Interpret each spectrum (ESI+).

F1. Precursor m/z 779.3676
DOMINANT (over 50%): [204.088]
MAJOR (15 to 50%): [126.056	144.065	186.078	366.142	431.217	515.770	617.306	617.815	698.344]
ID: Unassigned. RT = 2.4 min

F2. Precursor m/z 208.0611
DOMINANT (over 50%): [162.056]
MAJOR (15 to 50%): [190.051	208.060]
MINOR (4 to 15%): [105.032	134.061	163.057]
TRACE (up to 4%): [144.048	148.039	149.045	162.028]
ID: C10H10NO4+; most likely C10H9NO4 as [M+H]+. No structure assigned. A better scan would help confirm this. (p = 0.88). RT = 1.5 min.
Peaks:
  134.061 C8H8NO+ (loss of C2H2O3)
  162.056 C9H8NO2+ (loss of CH2O2)
  190.051 C10H8NO3+ (loss of H2O)
  208.060 precursor

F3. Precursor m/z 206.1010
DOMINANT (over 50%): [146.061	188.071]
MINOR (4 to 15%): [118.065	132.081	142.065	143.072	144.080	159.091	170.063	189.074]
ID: Small ions: 132.081 C9H10N+, 118.065 C8H8N+. RT = 1.0 min

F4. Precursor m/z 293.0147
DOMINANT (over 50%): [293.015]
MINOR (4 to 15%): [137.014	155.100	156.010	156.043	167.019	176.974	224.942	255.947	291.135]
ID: Ion formula probably C9H10N4NaO2S2+. A better scan would help confirm this. RT = 2.2 min

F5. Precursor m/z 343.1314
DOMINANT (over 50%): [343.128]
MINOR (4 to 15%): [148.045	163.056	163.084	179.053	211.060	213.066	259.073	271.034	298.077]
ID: Ion formula probably C18H19N2O5+. A better scan would help confirm this. (p = 0.71). RT = 2.2 min.
Peaks:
  211.060 C10H11O5+
  213.066 C12H9N2O2+
  259.073 C13H11N2O4+ (loss of C5H8O)
  271.034 C13H7N2O5+ (loss of C5H12)
  343.128 precursor

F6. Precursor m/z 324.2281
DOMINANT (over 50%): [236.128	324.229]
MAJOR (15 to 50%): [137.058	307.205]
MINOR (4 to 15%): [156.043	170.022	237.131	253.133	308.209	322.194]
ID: C17H30N3O3+; most likely C17H29N3O3 as [M+H]+. No structure assigned. A better scan would help confirm this. (p = 0.72). RT = 0.6 min.
Peaks:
  156.043 C10H6NO+
  236.128 C13H18NO3+ (loss of C4H12N2)
  324.229 precursor

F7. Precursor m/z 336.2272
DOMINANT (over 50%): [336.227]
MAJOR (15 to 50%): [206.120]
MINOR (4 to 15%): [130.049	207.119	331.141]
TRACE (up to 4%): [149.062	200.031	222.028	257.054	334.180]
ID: Ion formula probably C18H30N3O3+. A better scan would help confirm this. RT = 1.4 min

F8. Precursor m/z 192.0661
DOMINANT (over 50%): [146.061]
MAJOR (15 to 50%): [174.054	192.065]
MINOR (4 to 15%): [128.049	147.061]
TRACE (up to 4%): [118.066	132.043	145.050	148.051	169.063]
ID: Likely (2-oxo-2,3-dihydro-1H-indol-3-yl)acetic acid, O=C(O)CC1C(O)=Nc2ccccc21 (C10H9NO3, [M+H]+). Class: Indoles and derivatives. (p = 0.78). RT = 2.1 min.
Chance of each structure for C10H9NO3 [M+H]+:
  78% (2-oxo-2,3-dihydro-1H-indol-3-yl)acetic acid, O=C(O)CC1C(O)=Nc2ccccc21
  3% 4-hydroxy-1,2-dihydroquinoline-2-carboxylic acid, O=C(O)C1C=C(O)c2ccccc2N1
  19% something else
Peaks:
  128.049 C9H6N+ (loss of CH2O2 + H2O)
  146.061 C9H8NO+ (loss of CH2O2)
  174.054 C10H8NO2+ (loss of H2O)
  192.065 precursor

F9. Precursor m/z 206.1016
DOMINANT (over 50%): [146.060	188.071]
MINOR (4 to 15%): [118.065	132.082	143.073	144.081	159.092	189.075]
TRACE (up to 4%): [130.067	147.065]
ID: Small ions: 144.081 C10H10N+. RT = 1.0 min

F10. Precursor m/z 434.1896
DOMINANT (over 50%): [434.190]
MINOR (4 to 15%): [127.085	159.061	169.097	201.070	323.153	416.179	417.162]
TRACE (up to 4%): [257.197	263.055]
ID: C17H32N5O4S2+; most likely C17H31N5O4S2 as [M+H]+. No structure assigned. A better scan would help confirm this. (p = 0.79). RT = 0.5 min.
Peaks:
  169.097 C8H13N2O2+
  257.197 C12H25N4O2+
  263.055 C14H15OS2+
  323.153 C15H23N4O2S+
  416.179 C17H30N5O3S2+ (loss of H2O)
  417.162 C17H29N4O4S2+ (loss of NH3)
  434.190 precursor

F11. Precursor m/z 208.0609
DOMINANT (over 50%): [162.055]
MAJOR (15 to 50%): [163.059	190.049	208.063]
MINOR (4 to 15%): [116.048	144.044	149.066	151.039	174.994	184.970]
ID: C10H10NO4+; most likely C10H9NO4 as [M+H]+. No structure assigned. A better scan would help confirm this. (p = 0.92). RT = 1.5 min.
Peaks:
  144.044 C9H6NO+ (loss of CH2O2 + H2O)
  151.039 C8H7O3+ (loss of C2H3NO)
  162.055 C9H8NO2+ (loss of CH2O2)
  190.049 C10H8NO3+ (loss of H2O)
  208.063 precursor

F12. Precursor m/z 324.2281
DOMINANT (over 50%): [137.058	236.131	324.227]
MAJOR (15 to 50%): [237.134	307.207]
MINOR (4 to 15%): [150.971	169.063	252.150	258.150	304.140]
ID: Ion formula probably C17H30N3O3+. A better scan would help confirm this. RT = 0.6 min

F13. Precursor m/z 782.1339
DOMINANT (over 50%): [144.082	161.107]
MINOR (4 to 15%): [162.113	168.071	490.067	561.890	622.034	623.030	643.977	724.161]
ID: Small ions: 161.107 C10H13N2+, 144.082 C10H10N+. RT = 1.3 min

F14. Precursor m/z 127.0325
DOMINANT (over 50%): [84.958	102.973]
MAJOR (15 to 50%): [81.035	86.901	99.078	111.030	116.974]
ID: Reads as inorganic or metal-containing ion. A better scan would help confirm this. (p = 0.61). RT = 1.3 min

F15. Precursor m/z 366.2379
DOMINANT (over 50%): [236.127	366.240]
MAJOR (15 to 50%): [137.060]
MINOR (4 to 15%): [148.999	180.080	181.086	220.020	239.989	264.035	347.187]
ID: Ion formula C19H32N3O4+; adduct and structure open. A better scan would help confirm this. RT = 1.8 min

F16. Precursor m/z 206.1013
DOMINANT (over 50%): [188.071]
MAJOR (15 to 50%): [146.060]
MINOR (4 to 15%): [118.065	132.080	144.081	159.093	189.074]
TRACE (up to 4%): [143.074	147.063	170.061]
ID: Small ions: 144.081 C10H10N+, 118.065 C8H8N+. RT = 1.0 min

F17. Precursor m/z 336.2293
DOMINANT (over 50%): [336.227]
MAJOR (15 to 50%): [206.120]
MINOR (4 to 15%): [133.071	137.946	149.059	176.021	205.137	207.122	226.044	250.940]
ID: Ion formula C18H30N3O3+; adduct and structure open. A better scan would help confirm this. RT = 1.4 min

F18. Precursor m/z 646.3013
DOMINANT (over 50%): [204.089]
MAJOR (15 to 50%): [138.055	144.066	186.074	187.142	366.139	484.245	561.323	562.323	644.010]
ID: Mass differences fit C6H10O5 to 484.245. Small ions: 144.066 C6H10NO3+. RT = 2.2 min

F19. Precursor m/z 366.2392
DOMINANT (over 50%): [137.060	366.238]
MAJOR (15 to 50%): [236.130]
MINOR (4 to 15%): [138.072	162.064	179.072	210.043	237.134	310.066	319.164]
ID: Ion formula probably C19H32N3O4+. (p = 0.66). RT = 1.9 min.
Peaks:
  137.060 C8H9O2+
  236.130 C13H18NO3+
  366.238 precursor

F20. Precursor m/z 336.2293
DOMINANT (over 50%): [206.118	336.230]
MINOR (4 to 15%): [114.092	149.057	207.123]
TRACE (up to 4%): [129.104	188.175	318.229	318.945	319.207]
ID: C18H30N3O3+; most likely C18H29N3O3 as [M+H]+. No structure assigned. A better scan would help confirm this. (p = 0.77). RT = 1.4 min.
Peaks:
  114.092 C6H12NO+
  188.175 C9H22N3O+
  206.118 C12H16NO2+
  336.230 precursor

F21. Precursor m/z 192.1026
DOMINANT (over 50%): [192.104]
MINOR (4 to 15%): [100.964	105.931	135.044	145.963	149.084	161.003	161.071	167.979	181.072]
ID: Ion formula C11H14NO2+; adduct and structure open. A better scan would help confirm this. RT = 2.0 min

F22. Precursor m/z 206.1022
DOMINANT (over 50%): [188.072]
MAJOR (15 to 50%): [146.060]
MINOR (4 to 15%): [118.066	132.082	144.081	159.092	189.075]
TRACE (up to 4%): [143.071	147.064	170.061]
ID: Small ions: 144.081 C10H10N+, 118.066 C8H8N+. RT = 1.0 min

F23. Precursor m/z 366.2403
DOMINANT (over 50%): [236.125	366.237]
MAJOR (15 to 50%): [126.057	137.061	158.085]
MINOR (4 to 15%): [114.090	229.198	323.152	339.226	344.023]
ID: Ion formula C19H32N3O4+; adduct and structure open. A better scan would help confirm this. RT = 1.9 min

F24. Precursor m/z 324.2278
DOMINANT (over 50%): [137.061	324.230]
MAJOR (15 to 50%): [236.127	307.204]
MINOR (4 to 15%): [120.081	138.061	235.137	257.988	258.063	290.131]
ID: C17H30N3O3+; most likely C17H29N3O3 as [M+H]+. No structure assigned. (p = 0.78). RT = 0.6 min.
Peaks:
  120.081 C8H10N+
  137.061 C8H9O2+
  236.127 C13H18NO3+ (loss of C4H12N2)
  307.204 C17H27N2O3+ (loss of NH3)
  324.230 precursor

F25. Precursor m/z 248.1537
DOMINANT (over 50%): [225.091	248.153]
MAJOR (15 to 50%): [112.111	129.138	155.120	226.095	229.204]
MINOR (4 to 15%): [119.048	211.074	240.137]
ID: Small ions: 129.138 C7H17N2+. RT = 2.3 min

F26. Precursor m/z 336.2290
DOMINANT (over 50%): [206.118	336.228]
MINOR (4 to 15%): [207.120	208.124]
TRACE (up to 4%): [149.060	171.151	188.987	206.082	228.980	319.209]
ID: C18H30N3O3+; most likely C18H29N3O3 as [M+H]+. No structure assigned. A better scan would help confirm this. (p = 0.76). RT = 1.4 min.
Peaks:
  149.060 C9H9O2+
  206.082 C11H12NO3+
  206.118 C12H16NO2+
  336.228 precursor

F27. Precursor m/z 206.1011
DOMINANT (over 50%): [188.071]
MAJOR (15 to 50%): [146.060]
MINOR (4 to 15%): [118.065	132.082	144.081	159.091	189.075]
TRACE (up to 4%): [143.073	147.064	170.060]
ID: Small ions: 144.081 C10H10N+, 132.082 C9H10N+, 118.065 C8H8N+. RT = 1.0 min

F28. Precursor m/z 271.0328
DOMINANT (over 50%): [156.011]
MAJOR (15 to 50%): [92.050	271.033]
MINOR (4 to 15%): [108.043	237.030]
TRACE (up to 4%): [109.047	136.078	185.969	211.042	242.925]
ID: Likely sulfamethizole, Cc1nnc(NS(=O)(=O)c2ccc(N)cc2)s1 (C9H10N4O2S2, [M+H]+). Class: Benzene and substituted derivatives. (p = 0.89). RT = 2.2 min.
Chance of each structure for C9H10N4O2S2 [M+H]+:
  89% sulfamethizole, Cc1nnc(NS(=O)(=O)c2ccc(N)cc2)s1
  11% something else
Peaks:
  92.050 C6H6N+ (*c1ccc(N)cc1)
  156.011 C6H6NO2S+ (*S(=O)(=O)c1ccc(N)cc1)
  271.033 precursor

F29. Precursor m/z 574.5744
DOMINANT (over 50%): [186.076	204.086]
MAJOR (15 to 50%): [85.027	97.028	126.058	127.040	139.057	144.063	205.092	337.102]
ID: Not annotated. RT = 1.8 min

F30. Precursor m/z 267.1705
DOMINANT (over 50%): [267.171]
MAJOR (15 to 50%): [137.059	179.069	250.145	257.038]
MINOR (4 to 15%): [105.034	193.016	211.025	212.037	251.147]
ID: C14H23N2O3+; most likely C14H22N2O3 as [M+H]+. No structure assigned. RT = 1.0 min

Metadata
Species: Homo sapiens
MS platform: impact
Sample metadata: method: C18 reverse phase, ESI positive, Maxis Impact HD; time: day 18; material: feces; extract: ethanol-water (9:1); clinical group: healthy
Project: Malawi Legume Study
